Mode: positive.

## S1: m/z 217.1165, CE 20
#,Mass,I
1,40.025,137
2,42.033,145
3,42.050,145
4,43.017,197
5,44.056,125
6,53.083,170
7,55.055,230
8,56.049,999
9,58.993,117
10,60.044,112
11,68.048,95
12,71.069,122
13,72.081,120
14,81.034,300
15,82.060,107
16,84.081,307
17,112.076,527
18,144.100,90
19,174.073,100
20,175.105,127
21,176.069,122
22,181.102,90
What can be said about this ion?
Best ion formula, uncertain: C9H17N2O4+. Confidence 0.83. RT = 5.0 min.
Peak assignments: m/z 42.033 C2H4N+ loss of C7H13NO4; m/z 43.017 C2H3O+ loss of C7H14N2O3; m/z 56.049 C3H6N+ loss of C6H11NO4; m/z 60.044 C2H6NO+ loss of C7H11NO3; m/z 72.081 C4H10N+ loss of C5H7NO4; m/z 81.034 C5H5O+ loss of C4H12N2O3; m/z 84.081 C5H10N+ loss of C4H7NO4; m/z 112.076 C6H10NO+ loss of C3H7NO3; m/z 144.100 C7H14NO2+ loss of C2H3NO2

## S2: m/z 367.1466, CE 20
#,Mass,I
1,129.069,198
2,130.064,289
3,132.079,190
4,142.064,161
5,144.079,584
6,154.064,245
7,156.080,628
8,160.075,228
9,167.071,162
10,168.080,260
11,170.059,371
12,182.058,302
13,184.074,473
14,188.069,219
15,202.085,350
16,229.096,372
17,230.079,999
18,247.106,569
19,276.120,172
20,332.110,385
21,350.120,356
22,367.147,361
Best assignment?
Neutral losses: NH3 to 350.120, H2O + NH3 to 332.110. Tentative formulas, best first: C17H23N2O7+ (97% of fragment height). If right, neutral C17H22N2O7, [M+H]+. Assuming C17H23N2O7+: peaks explained: 350.120 C17H20NO7+, 332.110 C17H18NO6+, 276.120 C15H18NO4+, 247.106 C13H15N2O3+, 230.079 C13H12NO3+, 229.096 C13H13N2O2+, 202.085 C12H12NO2+, 188.069 C11H10NO2+, 184.074 C12H10NO+, 182.058 C12H8NO+, 170.059 C11H8NO+, 168.080 C12H10N+, 160.075 C10H10NO+, 156.080 C11H10N+, 154.064 C11H8N+, 144.079 C10H10N+, 142.064 C10H8N+, 132.079 C9H10N+, 130.064 C9H8N+, 129.069 C10H9+. RT = 5.0 min

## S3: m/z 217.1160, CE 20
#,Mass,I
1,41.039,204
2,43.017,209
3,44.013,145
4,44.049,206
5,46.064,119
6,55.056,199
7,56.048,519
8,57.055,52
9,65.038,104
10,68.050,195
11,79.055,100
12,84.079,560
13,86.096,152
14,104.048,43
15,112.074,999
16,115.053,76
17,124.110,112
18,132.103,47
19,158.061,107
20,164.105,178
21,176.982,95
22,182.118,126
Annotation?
The ion is C9H17N2O4+. A better scan would help confirm this. Confidence 0.93. RT = 5.0 min.
Peak assignments: m/z 41.039 C3H5+ loss of C6H12N2O4; m/z 43.017 C2H3O+ loss of C7H14N2O3; m/z 44.013 CH2NO+ loss of C8H15NO3; m/z 44.049 C2H6N+ loss of C7H11NO4; m/z 46.064 C2H8N+ loss of C7H9NO4; m/z 56.048 C3H6N+ loss of C6H11NO4; m/z 65.038 C5H5+ loss of C4H12N2O4; m/z 68.050 C4H6N+ loss of C5H11NO4; m/z 84.079 C5H10N+ loss of C4H7NO4; m/z 86.096 C5H12N+ loss of C4H5NO4; m/z 104.048 C7H6N+ loss of C2H11NO4

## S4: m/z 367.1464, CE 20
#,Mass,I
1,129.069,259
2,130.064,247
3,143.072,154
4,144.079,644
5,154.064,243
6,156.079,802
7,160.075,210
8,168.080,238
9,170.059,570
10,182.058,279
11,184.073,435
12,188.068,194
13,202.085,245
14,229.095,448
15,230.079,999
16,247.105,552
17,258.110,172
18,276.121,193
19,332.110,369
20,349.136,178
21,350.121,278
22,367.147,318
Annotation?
Neutral losses: NH3 to 350.121, H2O to 349.136, H2O + NH3 to 332.110. Tentative formulas, best first: C17H23N2O7+ (91% of fragment height). If right, neutral C17H22N2O7, [M+H]+. Assuming C17H23N2O7+: fragments: 350.121 C17H20NO7+, 349.136 C17H21N2O6+, 332.110 C17H18NO6+, 276.121 C15H18NO4+, 258.110 C15H16NO3+, 247.105 C13H15N2O3+, 230.079 C13H12NO3+, 229.095 C13H13N2O2+, 202.085 C12H12NO2+, 184.073 C12H10NO+, 182.058 C12H8NO+, 170.059 C11H8NO+, 168.080 C12H10N+, 160.075 C10H10NO+, 156.079 C11H10N+, 154.064 C11H8N+, 144.079 C10H10N+, 130.064 C9H8N+, 129.069 C10H9+. RT = 5.0 min

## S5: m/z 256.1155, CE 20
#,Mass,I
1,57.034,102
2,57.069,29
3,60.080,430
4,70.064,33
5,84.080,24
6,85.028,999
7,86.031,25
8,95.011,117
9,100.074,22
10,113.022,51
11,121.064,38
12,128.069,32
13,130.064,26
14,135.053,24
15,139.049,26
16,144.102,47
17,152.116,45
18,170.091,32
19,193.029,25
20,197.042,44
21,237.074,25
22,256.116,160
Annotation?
[M+H]+ of C12H17NO5; best candidate, uncertain: 2-furoylcarnitine, C[N+](C)(C)CC(CC(=O)[O-])OC(=O)c1ccco1. Confidence 0.61. RT = 5.0 min.
Peak assignments: m/z 57.034 C3H5O+ loss of C9H13NO4; m/z 60.080 C3H10N+ loss of C9H8O5; m/z 85.028 C4H5O2+ loss of C8H13NO3; m/z 95.011 C5H3O2+ loss of C7H15NO3; m/z 113.022 C5H5O3+ loss of C7H13NO2; m/z 144.102 C7H14NO2+ loss of C5H4O3; m/z 197.042 C9H9O5+ loss of C3H9N; m/z 256.116 C12H18NO5+ precursor
Candidates for C12H17NO5 [M+H]+, with the chance of each: 2-furoylcarnitine, C[N+](C)(C)CC(CC(=O)[O-])OC(=O)c1ccco1 61%; something else 39%

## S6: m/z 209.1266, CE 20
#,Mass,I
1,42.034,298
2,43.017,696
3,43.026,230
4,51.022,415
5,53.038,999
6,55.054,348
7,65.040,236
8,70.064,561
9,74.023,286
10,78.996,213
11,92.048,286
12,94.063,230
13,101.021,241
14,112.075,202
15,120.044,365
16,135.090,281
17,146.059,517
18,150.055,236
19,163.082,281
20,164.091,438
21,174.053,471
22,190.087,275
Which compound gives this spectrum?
Best ion formula, uncertain: C11H17N2O2+. Confidence 0.78. RT = 5.0 min.
Peak assignments: m/z 42.034 C2H4N+ loss of C9H13NO2; m/z 43.017 C2H3O+ loss of C9H14N2O; m/z 51.022 C4H3+ loss of C7H14N2O2; m/z 53.038 C4H5+ loss of C7H12N2O2; m/z 55.054 C4H7+ loss of C7H10N2O2; m/z 70.064 C4H8N+ loss of C7H9NO2; m/z 74.023 C2H4NO2+ loss of C9H13N; m/z 92.048 C6H6N+ loss of C5H11NO2; m/z 94.063 C6H8N+ loss of C5H9NO2; m/z 112.075 C6H10NO+ loss of C5H7NO; m/z 120.044 C7H6NO+ loss of C4H11NO; m/z 135.090 C8H11N2+ loss of C3H6O2; m/z 146.059 C9H8NO+ loss of C2H9NO; m/z 150.055 C8H8NO2+ loss of C3H9N

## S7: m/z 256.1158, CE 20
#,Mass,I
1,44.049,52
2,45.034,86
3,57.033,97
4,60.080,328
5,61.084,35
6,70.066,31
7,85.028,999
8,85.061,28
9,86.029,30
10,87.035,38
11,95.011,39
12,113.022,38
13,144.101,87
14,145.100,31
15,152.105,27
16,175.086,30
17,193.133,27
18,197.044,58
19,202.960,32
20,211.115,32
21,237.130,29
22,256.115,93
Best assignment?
[M+H]+ of C12H17NO5; best candidate, uncertain: 2-furoylcarnitine, C[N+](C)(C)CC(CC(=O)[O-])OC(=O)c1ccco1. Confidence 0.50. RT = 5.1 min.
Peak assignments: m/z 44.049 C2H6N+; m/z 45.034 C2H5O+; m/z 57.033 C3H5O+ loss of C9H13NO4; m/z 60.080 C3H10N+ loss of C9H8O5; m/z 85.028 C4H5O2+ loss of C8H13NO3; m/z 144.101 C7H14NO2+ loss of C5H4O3; m/z 197.044 C9H9O5+ loss of C3H9N; m/z 256.115 C12H18NO5+ precursor
Candidates for C12H17NO5 [M+H]+, with the chance of each: 2-furoylcarnitine, C[N+](C)(C)CC(CC(=O)[O-])OC(=O)c1ccco1 50%; something else 50%

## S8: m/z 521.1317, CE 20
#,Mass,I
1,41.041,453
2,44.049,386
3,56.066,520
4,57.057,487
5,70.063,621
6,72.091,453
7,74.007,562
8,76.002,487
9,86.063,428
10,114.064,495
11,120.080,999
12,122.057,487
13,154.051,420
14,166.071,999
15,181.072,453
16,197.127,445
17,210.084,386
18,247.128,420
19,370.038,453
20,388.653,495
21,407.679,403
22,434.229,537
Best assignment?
Fragments with one fitting formula: 166.071 C6H8N5O+, 120.080 C8H10N+, 44.049 C2H6N+. RT = 5.1 min

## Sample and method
Species: Homo sapiens
MS platform: Bruker TIMS tof MS
Run details: extract: FASP residue (concentrate); material: urine; chromatography: Reversed phase; Bruker Intensity Solo 1.8 C18-2 (2.1 × 100 mm 1.8 μm 90 Å)
Title: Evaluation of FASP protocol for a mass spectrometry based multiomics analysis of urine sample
